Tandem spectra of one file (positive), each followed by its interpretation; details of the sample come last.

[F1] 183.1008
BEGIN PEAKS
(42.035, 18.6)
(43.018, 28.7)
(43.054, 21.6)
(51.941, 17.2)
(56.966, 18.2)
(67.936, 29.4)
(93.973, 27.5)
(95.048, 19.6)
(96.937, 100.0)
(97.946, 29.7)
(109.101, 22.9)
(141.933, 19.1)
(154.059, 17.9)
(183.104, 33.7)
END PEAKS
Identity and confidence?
Ion formula probably C10H15O3+. Some main peaks are unassigned, so the spectrum may be mixed.

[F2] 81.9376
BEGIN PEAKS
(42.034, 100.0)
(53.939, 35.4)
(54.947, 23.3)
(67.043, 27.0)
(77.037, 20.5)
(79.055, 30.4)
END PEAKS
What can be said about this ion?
Not annotated.

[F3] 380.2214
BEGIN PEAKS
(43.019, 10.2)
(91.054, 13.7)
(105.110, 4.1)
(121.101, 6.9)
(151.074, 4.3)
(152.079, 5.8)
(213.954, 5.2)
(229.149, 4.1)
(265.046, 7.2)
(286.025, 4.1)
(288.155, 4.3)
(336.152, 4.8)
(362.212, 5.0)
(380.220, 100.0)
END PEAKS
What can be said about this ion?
Tentatively donepezil, COc1cc2c(cc1OC)C(=O)C(CC1CCN(Cc3ccccc3)CC1)C2 (C24H29NO3, [M+H]+).

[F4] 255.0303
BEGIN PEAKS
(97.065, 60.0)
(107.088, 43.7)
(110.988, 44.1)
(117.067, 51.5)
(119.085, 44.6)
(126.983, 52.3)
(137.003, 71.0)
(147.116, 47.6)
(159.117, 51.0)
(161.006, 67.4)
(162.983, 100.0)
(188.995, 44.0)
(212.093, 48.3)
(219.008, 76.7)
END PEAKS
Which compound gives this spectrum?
Mass differences fit 2 H2O to 219.008. By mass alone: 119.085 C9H11+.

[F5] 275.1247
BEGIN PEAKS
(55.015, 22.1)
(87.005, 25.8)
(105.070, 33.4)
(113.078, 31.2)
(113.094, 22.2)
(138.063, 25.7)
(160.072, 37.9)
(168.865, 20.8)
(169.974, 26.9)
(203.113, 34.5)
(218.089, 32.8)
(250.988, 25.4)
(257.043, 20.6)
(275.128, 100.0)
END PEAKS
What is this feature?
By mass alone: 105.070 C8H9+.

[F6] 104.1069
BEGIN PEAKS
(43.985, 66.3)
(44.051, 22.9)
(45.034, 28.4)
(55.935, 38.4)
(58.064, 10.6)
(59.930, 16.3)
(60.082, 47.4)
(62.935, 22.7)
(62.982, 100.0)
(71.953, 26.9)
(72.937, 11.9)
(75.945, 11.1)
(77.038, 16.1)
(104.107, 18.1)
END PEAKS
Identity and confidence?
Mass differences fit C3H9N to 45.034. By mass alone: 60.082 C3H10N+, 58.064 C3H8N+, 45.034 C2H5O+.

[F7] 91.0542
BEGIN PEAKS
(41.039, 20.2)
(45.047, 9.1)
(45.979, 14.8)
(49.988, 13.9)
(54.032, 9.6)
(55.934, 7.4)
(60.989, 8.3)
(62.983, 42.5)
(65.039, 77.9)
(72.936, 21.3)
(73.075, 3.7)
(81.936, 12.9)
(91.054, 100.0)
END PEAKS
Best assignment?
Ion formula probably C7H7+. May be an in-source fragment.

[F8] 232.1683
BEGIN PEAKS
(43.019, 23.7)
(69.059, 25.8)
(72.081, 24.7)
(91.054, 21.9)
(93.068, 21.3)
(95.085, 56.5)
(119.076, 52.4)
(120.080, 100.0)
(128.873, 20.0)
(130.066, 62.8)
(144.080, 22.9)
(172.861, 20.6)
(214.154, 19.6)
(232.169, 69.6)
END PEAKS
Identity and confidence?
Ion formula probably C15H22NO+. (p = 0.59).
Peaks: 43.019 C2H3O+ | 72.081 C4H10N+ | 91.054 C7H7+ | 95.085 C7H11+ | 120.080 C8H10N+ | 130.066 C9H8N+ | 144.080 C10H10N+ (loss of C5H12O) | 232.169 C15H22NO+ (precursor)

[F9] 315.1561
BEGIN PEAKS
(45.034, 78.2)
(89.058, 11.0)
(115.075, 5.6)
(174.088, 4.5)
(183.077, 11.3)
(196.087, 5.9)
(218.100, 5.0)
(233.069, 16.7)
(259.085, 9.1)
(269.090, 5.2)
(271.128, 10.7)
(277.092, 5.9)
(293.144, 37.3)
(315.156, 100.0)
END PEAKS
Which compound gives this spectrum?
By mass alone: 89.058 C4H9O2+, 45.034 C2H5O+.

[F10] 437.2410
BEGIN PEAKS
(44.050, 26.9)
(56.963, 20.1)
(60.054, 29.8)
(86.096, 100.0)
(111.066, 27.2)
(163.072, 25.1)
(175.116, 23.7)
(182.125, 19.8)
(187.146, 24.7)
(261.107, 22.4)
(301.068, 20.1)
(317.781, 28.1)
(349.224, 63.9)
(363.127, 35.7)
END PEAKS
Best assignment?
By mass alone: 86.096 C5H12N+, 44.050 C2H6N+.

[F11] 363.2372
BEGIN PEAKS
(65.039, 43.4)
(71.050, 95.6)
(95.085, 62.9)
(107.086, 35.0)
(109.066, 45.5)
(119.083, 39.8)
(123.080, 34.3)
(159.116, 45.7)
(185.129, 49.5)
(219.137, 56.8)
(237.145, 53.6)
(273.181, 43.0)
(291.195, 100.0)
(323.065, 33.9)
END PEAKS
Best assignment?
By mass alone: 159.116 C12H15+, 109.066 C7H9O+, 107.086 C8H11+, 95.085 C7H11+, 65.039 C5H5+.

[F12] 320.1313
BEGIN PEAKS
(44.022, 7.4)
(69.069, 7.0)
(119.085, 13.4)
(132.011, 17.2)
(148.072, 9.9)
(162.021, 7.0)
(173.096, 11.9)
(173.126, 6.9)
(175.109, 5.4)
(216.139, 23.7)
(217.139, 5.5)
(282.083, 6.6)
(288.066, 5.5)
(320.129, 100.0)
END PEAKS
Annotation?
By mass alone: 119.085 C9H11+, 69.069 C5H9+.

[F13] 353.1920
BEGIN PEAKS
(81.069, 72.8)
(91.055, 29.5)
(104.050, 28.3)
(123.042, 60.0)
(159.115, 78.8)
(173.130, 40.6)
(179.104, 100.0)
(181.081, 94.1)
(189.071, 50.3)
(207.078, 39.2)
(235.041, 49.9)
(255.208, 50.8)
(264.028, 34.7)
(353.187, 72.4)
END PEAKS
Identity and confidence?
Mass differences fit C6H12O6 to 173.130. By mass alone: 104.050 C7H6N+, 91.055 C7H7+, 81.069 C6H9+.

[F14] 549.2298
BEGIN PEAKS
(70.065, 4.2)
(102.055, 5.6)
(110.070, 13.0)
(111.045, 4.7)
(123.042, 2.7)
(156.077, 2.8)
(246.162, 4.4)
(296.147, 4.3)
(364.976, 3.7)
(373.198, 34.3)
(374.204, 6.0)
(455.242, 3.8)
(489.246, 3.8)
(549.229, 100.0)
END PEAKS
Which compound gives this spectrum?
Mass differences fit C6H8O6 to 373.198. By mass alone: 111.045 C6H7O2+, 102.055 C4H8NO2+, 70.065 C4H8N+.

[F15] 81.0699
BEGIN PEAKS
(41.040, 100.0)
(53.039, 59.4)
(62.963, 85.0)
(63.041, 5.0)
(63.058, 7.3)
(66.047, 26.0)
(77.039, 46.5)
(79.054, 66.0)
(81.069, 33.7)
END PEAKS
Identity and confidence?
Ion formula probably C6H9+.

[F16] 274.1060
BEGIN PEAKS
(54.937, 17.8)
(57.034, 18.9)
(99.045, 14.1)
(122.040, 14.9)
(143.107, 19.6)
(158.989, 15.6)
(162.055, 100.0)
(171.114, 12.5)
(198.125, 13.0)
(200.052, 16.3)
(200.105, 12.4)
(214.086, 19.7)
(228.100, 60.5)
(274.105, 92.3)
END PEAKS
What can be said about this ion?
Ion formula probably C15H16NO4+. (p = 0.54).
Peaks: 57.034 C3H5O+ | 99.045 C5H7O2+ | 162.055 C9H8NO2+ | 200.105 C13H14NO+ (loss of C2H2O3) | 214.086 C13H12NO2+ (loss of C2H4O2) | 228.100 C14H14NO2+ (loss of CH2O2) | 274.105 C15H16NO4+ (precursor)

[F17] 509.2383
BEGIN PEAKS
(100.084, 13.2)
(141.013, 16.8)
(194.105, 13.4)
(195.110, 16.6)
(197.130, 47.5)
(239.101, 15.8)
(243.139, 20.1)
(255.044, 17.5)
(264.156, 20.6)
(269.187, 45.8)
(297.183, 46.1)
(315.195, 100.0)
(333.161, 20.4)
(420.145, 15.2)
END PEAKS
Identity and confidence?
Unassigned.

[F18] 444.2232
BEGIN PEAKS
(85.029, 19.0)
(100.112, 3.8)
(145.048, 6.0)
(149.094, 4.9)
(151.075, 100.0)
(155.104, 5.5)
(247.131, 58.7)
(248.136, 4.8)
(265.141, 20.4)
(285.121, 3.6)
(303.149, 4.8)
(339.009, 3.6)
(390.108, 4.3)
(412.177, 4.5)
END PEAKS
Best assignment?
Ion formula probably C21H34NO9+. (p = 0.68).
Peaks: 85.029 C4H5O2+ | 151.075 C9H11O2+ | 247.131 C15H19O3+ | 265.141 C15H21O4+
Chance of each structure for C21H30O9 [M+NH4]+: gamma-CEHC Glc, Cc1c(OC2OC(CO)C(O)C(O)C2O)cc2c(c1C)OC(C)(CCC(=O)O)CC2 (13%) | something else (87%)

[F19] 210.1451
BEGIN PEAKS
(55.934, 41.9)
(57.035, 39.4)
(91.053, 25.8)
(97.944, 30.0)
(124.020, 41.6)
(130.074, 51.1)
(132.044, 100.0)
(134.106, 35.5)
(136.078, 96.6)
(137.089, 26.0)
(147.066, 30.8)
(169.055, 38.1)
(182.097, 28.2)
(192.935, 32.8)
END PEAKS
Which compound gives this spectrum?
Unknown.

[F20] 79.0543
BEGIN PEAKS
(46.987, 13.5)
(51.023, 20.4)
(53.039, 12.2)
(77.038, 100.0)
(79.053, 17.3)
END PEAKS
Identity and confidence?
Ion formula probably C6H7+.

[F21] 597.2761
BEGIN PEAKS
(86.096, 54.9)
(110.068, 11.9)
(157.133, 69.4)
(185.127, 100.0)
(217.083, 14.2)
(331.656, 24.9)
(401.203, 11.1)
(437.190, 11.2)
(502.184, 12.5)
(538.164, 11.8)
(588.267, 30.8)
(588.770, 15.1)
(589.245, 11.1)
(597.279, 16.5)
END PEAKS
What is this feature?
By mass alone: 86.096 C5H12N+.

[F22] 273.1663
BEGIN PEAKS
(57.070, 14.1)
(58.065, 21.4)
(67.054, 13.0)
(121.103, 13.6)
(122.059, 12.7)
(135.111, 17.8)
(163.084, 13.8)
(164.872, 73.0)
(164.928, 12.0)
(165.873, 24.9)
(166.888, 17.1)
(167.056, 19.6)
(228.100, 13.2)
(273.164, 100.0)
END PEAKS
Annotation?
By mass alone: 135.111 C5H15N2O2+, 67.054 C5H7+, 58.065 C3H8N+, 57.070 C4H9+.

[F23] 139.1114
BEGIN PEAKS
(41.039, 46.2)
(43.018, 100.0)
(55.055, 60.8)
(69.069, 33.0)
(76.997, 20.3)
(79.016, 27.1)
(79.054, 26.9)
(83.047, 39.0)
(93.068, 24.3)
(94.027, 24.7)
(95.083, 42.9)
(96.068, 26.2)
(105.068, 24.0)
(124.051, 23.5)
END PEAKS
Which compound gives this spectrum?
Ion formula C9H15O+; adduct and structure open. Some main peaks are unassigned, so the spectrum may be mixed.

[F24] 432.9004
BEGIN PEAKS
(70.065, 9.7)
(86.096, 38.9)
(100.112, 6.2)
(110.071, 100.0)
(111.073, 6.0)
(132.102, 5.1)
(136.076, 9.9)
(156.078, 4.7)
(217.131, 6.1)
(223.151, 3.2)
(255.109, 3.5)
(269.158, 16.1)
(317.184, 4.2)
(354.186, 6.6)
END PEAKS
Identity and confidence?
By mass alone: 136.076 C8H10NO+, 100.112 C6H14N+, 86.096 C5H12N+, 70.065 C4H8N+.

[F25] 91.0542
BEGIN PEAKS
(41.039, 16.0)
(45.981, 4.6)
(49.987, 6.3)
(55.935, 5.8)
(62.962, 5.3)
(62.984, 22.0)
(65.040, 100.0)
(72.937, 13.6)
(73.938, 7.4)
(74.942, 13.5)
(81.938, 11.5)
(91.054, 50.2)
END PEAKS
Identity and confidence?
Ion formula probably C7H7+. This spectrum alone may not be enough to confirm it.

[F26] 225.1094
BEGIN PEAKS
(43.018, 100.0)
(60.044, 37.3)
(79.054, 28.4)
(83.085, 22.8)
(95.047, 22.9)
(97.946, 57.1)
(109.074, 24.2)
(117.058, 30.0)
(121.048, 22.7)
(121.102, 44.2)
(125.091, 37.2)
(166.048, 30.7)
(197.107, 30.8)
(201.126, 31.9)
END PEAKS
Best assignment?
By mass alone: 83.085 C6H11+, 60.044 C2H6NO+, 43.018 C2H3O+.

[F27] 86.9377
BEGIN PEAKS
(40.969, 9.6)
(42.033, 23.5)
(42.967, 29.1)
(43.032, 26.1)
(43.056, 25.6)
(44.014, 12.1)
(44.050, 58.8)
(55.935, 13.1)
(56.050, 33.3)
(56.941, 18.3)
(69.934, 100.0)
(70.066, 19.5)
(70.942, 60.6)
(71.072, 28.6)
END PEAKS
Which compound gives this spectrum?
No confident match or formula.

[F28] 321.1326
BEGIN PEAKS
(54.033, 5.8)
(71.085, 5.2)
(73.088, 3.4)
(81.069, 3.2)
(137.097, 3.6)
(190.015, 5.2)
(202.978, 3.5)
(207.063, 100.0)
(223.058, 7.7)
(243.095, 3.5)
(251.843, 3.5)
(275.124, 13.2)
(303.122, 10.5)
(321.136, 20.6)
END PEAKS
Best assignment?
[M+H]+ of C17H20O6; a weak lead is mycophenolic acid, COc1c(C)c2c(c(O)c1CC=C(C)CCC(=O)O)C(=O)OC2 or something close to it. This scan alone may not settle the call. (p = 0.69).
Peaks: 71.085 C5H11+ | 207.063 C11H11O4+ | 223.058 C11H11O5+ (loss of C6H10O) | 303.122 C17H19O5+ (loss of H2O) | 321.136 C17H21O6+ (precursor)
Chance of each structure for C17H20O6 [M+H]+: COc1c(C)c2c(c(O)c1CCC(C)=CCC(=O)O)C(=O)OC2 (17%) | COc1c(C)c2c(c(O)c1CCC=CCCC(=O)O)C(=O)OC2 (9%) | mycophenolic acid, COc1c(C)c2c(c(O)c1CC=C(C)CCC(=O)O)C(=O)OC2 (8%) | COc1c(C)c2c(c(O)c1CC=C(C)CCC(=O)O)C(=O)CO2 (5%) | COc1c(C)c2c(c(O)c1CC=CCCCC(=O)O)C(=O)OC2 (4%) | something else (57%)

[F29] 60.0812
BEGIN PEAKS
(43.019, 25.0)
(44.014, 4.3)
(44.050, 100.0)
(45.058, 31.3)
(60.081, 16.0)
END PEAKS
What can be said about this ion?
Ion formula C3H10N+; adduct and structure open. May be an in-source fragment. (p = 0.98).
Peaks: 44.050 C2H6N+ (loss of CH4) | 60.081 C3H10N+ (precursor)

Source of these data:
Sample origin: Homo sapiens
Mass spectrometer: 6545 Q-TOF LC/MS
Data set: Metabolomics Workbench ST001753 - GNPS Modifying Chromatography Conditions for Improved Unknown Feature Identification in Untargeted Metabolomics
